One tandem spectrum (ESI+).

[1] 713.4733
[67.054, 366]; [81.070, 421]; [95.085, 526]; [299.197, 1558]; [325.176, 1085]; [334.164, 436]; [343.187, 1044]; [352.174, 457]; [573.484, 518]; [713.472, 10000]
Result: Low-mass fragments fit 95.085 C7H11+, 81.070 C6H9+, 67.054 C5H7+. tR 537 s.

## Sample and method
Sample origin: Alternaria
Mass spectrometer: Q Exactive
Preparation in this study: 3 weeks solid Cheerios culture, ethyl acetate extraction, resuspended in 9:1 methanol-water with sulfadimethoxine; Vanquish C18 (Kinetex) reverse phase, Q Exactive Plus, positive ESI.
Extract: ethyl acetate
Material: fungal culture extract
Method: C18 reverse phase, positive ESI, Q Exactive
Time: 3 weeks
Dataset: Chemical and Genetic Fungal Diversity
